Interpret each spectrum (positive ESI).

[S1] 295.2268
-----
53.0390 <55> [C4H5+]
55.0546 <77> [C4H7+]
67.0546 <126> [C5H7+]
69.0700 <90> [C5H9+]
79.0544 <100> [C6H7+]
81.0338 <217> [C5H5O+]
81.0701 <145> [C6H9+]
91.0543 <55> [C7H7+]
93.0700 <63> [C7H9+]
95.0494 <85> [C6H7O+]
95.0855 <62> [C7H11+]
105.0703 <58> [C8H9+ (loss of C10H22O3)]
107.0853 <32>
151.1119 <134> [C10H15O+ (loss of C8H16O2)]
161.1329 <33>
241.1954 <76> [C18H25+ (loss of 3 H2O)]
259.2058 <33>
277.2165 <999> [C18H29O2+ (loss of H2O)]
-----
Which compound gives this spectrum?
Tentatively the lipid FA 18:3;O (C18H30O3, [M+H]+). (p = 0.53). RT 18.4 min.

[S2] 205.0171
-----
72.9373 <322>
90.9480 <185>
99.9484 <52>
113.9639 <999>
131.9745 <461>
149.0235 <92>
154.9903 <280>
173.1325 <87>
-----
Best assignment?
Likely inorganic or metal-containing ion. (p = 0.80). RT 18.5 min.

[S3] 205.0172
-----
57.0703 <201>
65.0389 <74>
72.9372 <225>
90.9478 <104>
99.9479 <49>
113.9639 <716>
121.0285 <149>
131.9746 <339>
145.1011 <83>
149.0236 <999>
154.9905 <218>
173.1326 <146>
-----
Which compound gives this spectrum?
Reads as iron adduct ion (FeC7H9N4+). (p = 0.57). RT 18.6 min.

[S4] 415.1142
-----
119.0863 <70>
123.0241 <600> [C7H4FO+]
123.0352 <238>
163.8590 <54>
415.1146 <999> [C26H17F2O3+ (precursor)]
-----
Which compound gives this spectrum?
Likely formula C26H16F2O3 ([M+H]+, ion C26H17F2O3+). Likely class: Benzene and substituted derivatives. (p = 0.82). RT 18.7 min.
Ranked candidates for C26H16F2O3 [M+H]+: O=C(c1ccc(F)cc1)c1ccc(Oc2ccc(C(=O)c3ccc(F)cc3)cc2)cc1: 0.49; O=C(c1ccc(Oc2ccc(C(=O)c3cccc(F)c3)cc2)cc1)c1cccc(F)c1: 0.05; something else: 0.46

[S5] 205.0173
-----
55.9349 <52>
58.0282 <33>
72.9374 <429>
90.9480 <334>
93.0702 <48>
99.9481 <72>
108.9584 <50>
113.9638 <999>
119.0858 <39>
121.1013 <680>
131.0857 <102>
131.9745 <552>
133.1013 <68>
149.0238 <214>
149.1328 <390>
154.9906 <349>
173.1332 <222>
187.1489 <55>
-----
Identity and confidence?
Likely inorganic or metal-containing ion. (p = 0.80). RT 18.8 min.

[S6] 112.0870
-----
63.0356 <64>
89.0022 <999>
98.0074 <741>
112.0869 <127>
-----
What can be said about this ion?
The ion is C5H10N3+. A better scan would help confirm this. Much of the strong signal is not assigned to this ion. RT 18.8 min.

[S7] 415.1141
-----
113.0397 <25>
119.0857 <20>
123.0242 <616> [C7H4FO+]
123.0352 <193>
319.0783 <54>
415.1146 <999> [C26H17F2O3+ (precursor)]
-----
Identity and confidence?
Likely formula C26H16F2O3 ([M+H]+, ion C26H17F2O3+). Likely class: Benzene and substituted derivatives. (p = 0.82). RT 18.8 min.
Ranked candidates for C26H16F2O3 [M+H]+: O=C(c1ccc(F)cc1)c1ccc(Oc2ccc(C(=O)c3ccc(F)cc3)cc2)cc1: 0.49; O=C(c1ccc(Oc2ccc(C(=O)c3cccc(F)c3)cc2)cc1)c1cccc(F)c1: 0.05; something else: 0.46

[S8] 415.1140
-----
113.0400 <51>
119.0856 <76>
123.0242 <623> [C7H4FO+]
123.0352 <171>
319.0754 <19>
415.1148 <999> [C26H17F2O3+ (precursor)]
-----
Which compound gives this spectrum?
Likely formula C26H16F2O3 ([M+H]+, ion C26H17F2O3+). Likely class: Benzene and substituted derivatives. (p = 0.82). RT 18.9 min.
Ranked candidates for C26H16F2O3 [M+H]+: O=C(c1ccc(F)cc1)c1ccc(Oc2ccc(C(=O)c3ccc(F)cc3)cc2)cc1: 0.49; O=C(c1ccc(Oc2ccc(C(=O)c3cccc(F)c3)cc2)cc1)c1cccc(F)c1: 0.05; something else: 0.46

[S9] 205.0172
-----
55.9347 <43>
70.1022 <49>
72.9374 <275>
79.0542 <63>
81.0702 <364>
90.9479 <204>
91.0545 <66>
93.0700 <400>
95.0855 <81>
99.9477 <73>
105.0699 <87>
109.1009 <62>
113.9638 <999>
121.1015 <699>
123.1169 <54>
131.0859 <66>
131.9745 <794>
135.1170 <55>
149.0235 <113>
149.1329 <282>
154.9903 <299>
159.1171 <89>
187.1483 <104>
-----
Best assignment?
Reads as iron adduct ion (FeC7H9N4+). A better scan would help confirm this. (p = 0.70). RT 19.1 min.

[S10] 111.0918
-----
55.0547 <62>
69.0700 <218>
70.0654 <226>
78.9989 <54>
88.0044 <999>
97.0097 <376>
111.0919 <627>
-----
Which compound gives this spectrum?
Tentative composition C6H11N2+. Much of the strong signal is not assigned to this ion. RT 19.1 min.

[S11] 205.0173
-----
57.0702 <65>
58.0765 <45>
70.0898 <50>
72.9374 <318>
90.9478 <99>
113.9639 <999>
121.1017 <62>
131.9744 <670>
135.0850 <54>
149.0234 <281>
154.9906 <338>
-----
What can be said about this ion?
Likely inorganic or metal-containing ion. (p = 0.80). RT 19.2 min.

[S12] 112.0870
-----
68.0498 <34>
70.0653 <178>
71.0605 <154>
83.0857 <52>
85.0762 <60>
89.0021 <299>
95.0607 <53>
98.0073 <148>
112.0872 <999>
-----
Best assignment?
The ion is C5H10N3+. RT 19.3 min.

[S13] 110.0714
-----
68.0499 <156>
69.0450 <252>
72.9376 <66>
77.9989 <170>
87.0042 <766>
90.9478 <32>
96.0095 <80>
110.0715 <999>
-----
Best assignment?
Tentative composition C5H8N3+. RT 19.4 min.

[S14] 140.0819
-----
57.0538 <42>
57.9353 <103>
58.0292 <999> [C2H4NO+ (loss of C4H6N2)]
65.9531 <45>
68.0139 <46> [C3H2NO+ (loss of C3H8N2)]
98.0714 <337> [C4H8N3+ (loss of C2H2O)]
99.0553 <102> [C4H7N2O+ (loss of C2H3N)]
99.0616 <52>
116.9721 <347>
122.0717 <61> [C6H8N3+ (loss of H2O)]
140.0818 <215> [C6H10N3O+ (precursor)]
-----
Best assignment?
Likely formula C6H9N3O ([M+H]+, ion C6H10N3O+). (p = 0.87). RT 19.4 min.
Ranked candidates for C6H9N3O [M+H]+: 2-methoxy-4,6-dimethyl-1,3,5-triazine, COc1nc(C)nc(C)n1: 0.15; something else: 0.85

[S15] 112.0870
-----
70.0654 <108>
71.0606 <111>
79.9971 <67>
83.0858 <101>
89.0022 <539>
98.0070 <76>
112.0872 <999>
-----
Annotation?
Likely formula C5H9N3 ([M+H]+, ion C5H10N3+). RT 19.5 min.

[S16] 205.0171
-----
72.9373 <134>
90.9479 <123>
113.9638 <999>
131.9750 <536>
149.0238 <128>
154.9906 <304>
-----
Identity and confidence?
Likely inorganic or metal-containing ion. (p = 0.80). RT 19.5 min.

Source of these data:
Source: Camellia sinensis
Mass spectrometer: Thermo Q-Exactive Focus
Study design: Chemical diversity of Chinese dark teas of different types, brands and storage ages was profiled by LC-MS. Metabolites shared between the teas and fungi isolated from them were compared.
Factory: Yunnan Menghai Tea Factory
Treatment: Pu-erh tea
Material: dark tea leaves
Time: 1 years storage
Dataset: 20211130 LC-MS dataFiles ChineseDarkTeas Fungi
Keywords: Chinese dark teas, fungi
